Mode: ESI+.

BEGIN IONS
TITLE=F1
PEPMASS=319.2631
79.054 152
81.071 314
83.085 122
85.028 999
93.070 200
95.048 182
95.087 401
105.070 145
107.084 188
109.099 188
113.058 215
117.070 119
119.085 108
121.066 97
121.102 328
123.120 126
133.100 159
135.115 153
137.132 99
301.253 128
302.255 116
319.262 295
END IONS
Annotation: Ion formula C21H35O2+; adduct and structure open. This scan alone may not settle the call. RT = 344 s.
Assigned peaks: 79.054: C6H7+; 81.071: C6H9+; 83.085: C6H11+; 85.028: C4H5O2+; 93.070: C7H9+; 105.070: C8H9+; 117.070: C9H9+; 119.085: C9H11+; 137.132: C10H17+; 301.253: C21H33O+; 319.262: C21H35O2+ precursor

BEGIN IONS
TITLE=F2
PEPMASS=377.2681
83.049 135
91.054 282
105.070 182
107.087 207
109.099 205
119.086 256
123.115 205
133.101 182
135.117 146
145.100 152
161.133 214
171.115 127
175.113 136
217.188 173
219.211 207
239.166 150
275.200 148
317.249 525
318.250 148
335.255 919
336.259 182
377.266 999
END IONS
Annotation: Ion formula C23H37O4+; adduct and structure open. RT = 362 s

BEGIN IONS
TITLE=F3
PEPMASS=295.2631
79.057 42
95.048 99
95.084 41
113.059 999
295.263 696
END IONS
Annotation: Likely formula C19H34O2 ([M+H]+, ion C19H35O2+). RT = 360 s.
Assigned peaks: 95.048: C6H7O+; 113.059: C6H9O2+; 295.263: C19H35O2+ precursor
Candidates for C19H34O2 [M+H]+, with the chance of each: tridecyl (2E,4E)-hexa-2,4-dienoate, CC=CC=CC(=O)OCCCCCCCCCCCCC (18%); other (82%)

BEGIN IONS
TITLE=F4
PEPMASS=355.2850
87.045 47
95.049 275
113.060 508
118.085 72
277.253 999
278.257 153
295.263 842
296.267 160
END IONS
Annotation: Likely formula C21H38O4 ([M+H]+, ion C21H39O4+). RT = 359 s.
Assigned peaks: 87.045: C4H7O2+; 95.049: C6H7O+; 113.060: C6H9O2+; 295.263: C19H35O2+
Candidates for C21H38O4 [M+H]+, with the chance of each: Persenone B, CCCCCCCCCCCCCC=CC(=O)CC(O)COC(C)=O (45%); C=CCCCCCCCC(O)C1CC(OC(C)=O)C(CCCCC)O1 (3%); other (52%)

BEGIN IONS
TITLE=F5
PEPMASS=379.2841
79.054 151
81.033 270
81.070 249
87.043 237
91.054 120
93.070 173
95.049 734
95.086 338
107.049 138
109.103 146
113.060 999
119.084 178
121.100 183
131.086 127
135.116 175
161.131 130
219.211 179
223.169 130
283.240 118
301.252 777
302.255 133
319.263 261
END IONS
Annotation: [M+H]+ of C23H38O4; a weak lead is Persenone A, CCCCCC=CCC=CCCCCCC=CC(=O)CC(O)COC(C)=O or something close to it. RT = 341 s.
Assigned peaks: 79.054: C6H7+; 81.033: C5H5O+; 81.070: C6H9+; 87.043: C4H7O2+; 91.054: C7H7+; 93.070: C7H9+; 95.049: C6H7O+; 95.086: C7H11+; 107.049: C7H7O+; 113.060: C6H9O2+; 121.100: C9H13+; 131.086: C10H11+; 219.211: C16H27+; 223.169: C14H23O2+; 283.240: C21H31+; 301.252: C21H33O+; 319.263: C21H35O2+
Candidates for C23H38O4 [M+H]+, with the chance of each: Persenone A, CCCCCC=CCC=CCCCCCC=CC(=O)CC(O)COC(C)=O (51%); other (49%)

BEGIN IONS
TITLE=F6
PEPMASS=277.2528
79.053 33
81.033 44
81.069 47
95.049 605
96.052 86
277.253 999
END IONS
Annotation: Ion formula probably C19H33O+. This ion alone may not settle the call. RT = 354 s.
Assigned peaks: 81.033: C5H5O+; 81.069: C6H9+; 95.049: C6H7O+; 277.253: C19H33O+ precursor

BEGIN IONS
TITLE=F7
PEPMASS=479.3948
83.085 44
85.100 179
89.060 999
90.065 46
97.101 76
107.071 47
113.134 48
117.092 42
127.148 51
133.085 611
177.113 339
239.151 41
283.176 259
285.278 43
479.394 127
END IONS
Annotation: [M+H]+ of C26H54O7; a weak lead is 3,6,9,12,15,18-Hexaoxadotriacontan-1-ol, CCCCCCCCCCCCCCOCCOCCOCCOCCOCCOCCO or something close to it. Class: Organooxygen compounds. RT = 331 s.
Assigned peaks: 83.085: C6H11+; 85.100: C6H13+; 97.101: C7H13+; 107.071: C4H11O3+; 127.148: C9H19+; 285.278: C18H37O2+; 479.394: C26H55O7+ precursor
Candidates for C26H54O7 [M+H]+, with the chance of each: 3,6,9,12,15,18-Hexaoxadotriacontan-1-ol, CCCCCCCCCCCCCCOCCOCCOCCOCCOCCOCCO (36%); other (64%)

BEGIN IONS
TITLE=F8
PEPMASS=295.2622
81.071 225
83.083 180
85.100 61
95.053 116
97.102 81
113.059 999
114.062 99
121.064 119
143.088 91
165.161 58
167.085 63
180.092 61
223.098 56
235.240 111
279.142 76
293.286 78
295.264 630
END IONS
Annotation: Ion formula probably C19H35O2+. This ion alone may not settle the call. RT = 361 s.
Assigned peaks: 85.100: C6H13+; 97.102: C7H13+; 113.059: C6H9O2+; 121.064: C8H9O+; 295.264: C19H35O2+ precursor

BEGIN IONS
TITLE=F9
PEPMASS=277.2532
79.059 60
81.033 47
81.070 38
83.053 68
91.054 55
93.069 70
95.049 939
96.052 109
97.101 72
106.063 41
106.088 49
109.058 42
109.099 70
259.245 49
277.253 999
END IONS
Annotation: Ion formula C19H33O+; adduct and structure open. This scan alone may not settle the call. RT = 357 s.
Assigned peaks: 81.033: C5H5O+; 81.070: C6H9+; 91.054: C7H7+; 93.069: C7H9+; 95.049: C6H7O+; 97.101: C7H13+; 277.253: C19H33O+ precursor
Candidates for C19H32O [M+H]+, with the chance of each: 2-pentadec-14-enylfuran, C=CCCCCCCCCCCCCCc1ccco1 (10%); other (90%)

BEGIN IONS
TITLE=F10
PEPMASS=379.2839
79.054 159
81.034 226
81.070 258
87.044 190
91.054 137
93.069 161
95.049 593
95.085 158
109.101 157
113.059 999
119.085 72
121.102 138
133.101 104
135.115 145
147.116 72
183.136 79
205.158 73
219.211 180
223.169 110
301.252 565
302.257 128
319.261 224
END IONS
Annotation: [M+H]+ of C23H38O4; a weak lead is Persenone A, CCCCCC=CCC=CCCCCCC=CC(=O)CC(O)COC(C)=O or something close to it. RT = 337 s.
Assigned peaks: 79.054: C6H7+; 81.034: C5H5O+; 81.070: C6H9+; 87.044: C4H7O2+; 91.054: C7H7+; 93.069: C7H9+; 95.049: C6H7O+; 95.085: C7H11+; 109.101: C8H13+; 113.059: C6H9O2+; 119.085: C9H11+; 121.102: C9H13+; 133.101: C10H13+; 147.116: C11H15+; 205.158: C14H21O+; 219.211: C16H27+; 223.169: C14H23O2+; 301.252: C21H33O+; 319.261: C21H35O2+
Candidates for C23H38O4 [M+H]+, with the chance of each: Persenone A, CCCCCC=CCC=CCCCCCC=CC(=O)CC(O)COC(C)=O (51%); other (49%)

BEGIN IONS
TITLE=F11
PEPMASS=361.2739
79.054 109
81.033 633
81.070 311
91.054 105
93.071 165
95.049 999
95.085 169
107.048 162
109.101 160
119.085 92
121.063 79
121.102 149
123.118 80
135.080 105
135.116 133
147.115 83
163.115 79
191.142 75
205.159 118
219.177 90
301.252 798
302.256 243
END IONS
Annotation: Ion formula probably C23H37O3+. RT = 336 s.
Assigned peaks: 79.054: C6H7+; 81.033: C5H5O+; 81.070: C6H9+; 91.054: C7H7+; 95.049: C6H7O+; 95.085: C7H11+; 107.048: C7H7O+; 109.101: C8H13+; 119.085: C9H11+; 121.102: C9H13+; 135.080: C9H11O+; 135.116: C10H15+; 191.142: C13H19O+; 205.159: C14H21O+; 301.252: C21H33O+

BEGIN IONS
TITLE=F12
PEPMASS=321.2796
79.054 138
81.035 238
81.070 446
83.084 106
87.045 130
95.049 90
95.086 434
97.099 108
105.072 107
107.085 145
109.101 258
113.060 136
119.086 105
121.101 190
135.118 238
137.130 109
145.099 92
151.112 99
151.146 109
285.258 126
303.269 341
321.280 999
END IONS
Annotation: A weak lead: FA 21:3, C21H36O2, [M+H]+. RT = 357 s

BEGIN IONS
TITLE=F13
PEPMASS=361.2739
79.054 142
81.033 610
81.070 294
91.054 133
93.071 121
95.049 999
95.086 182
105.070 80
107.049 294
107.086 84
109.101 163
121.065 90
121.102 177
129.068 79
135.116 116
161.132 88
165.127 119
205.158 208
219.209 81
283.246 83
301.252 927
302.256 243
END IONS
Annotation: Ion formula probably C23H37O3+. RT = 335 s.
Assigned peaks: 79.054: C6H7+; 81.033: C5H5O+; 81.070: C6H9+; 91.054: C7H7+; 95.049: C6H7O+; 95.086: C7H11+; 105.070: C8H9+; 107.049: C7H7O+; 107.086: C8H11+; 109.101: C8H13+; 121.065: C8H9O+; 121.102: C9H13+; 135.116: C10H15+; 161.132: C12H17+; 165.127: C11H17O+; 205.158: C14H21O+; 301.252: C21H33O+

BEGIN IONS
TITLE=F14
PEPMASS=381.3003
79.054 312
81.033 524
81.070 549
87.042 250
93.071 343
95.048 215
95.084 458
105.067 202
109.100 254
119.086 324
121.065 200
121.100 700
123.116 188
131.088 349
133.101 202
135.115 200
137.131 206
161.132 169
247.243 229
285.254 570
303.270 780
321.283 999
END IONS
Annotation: Low-mass fragments fit 161.132 C12H17+, 133.101 C10H13+, 121.065 C8H9O+, 119.086 C9H11+, 109.100 C8H13+, 81.070 C6H9+, 81.033 C5H5O+, 79.054 C6H7+. RT = 358 s

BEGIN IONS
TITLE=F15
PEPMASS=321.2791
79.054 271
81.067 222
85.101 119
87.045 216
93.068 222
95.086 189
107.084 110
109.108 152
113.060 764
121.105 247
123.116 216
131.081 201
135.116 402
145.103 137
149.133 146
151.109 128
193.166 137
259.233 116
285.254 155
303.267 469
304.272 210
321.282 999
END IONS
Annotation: Tentative formulas, best first: C21H37O2+ (42% of fragment height). Top candidate: [M+H]+ of C21H36O2. If C21H37O2+: peaks explained: 303.267 C21H35O+, 149.133 C11H17+, 135.116 C10H15+, 123.116 C9H15+, 113.060 C6H9O2+, 107.084 C8H11+, 95.086 C7H11+, 87.045 C4H7O2+, 85.101 C6H13+, 79.054 C6H7+. RT = 358 s

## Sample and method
Species: Homo sapiens
Instrument: maXis
Study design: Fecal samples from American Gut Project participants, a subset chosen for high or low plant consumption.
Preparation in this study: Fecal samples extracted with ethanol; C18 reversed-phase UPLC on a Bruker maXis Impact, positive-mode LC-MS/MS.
This injection: material: feces; extract: ethanol; method: C18 RP-UPLC, Bruker maXis Impact, positive mode
Data set: AGP high/low plant consumption subset
Tags: fecal, human
Accession: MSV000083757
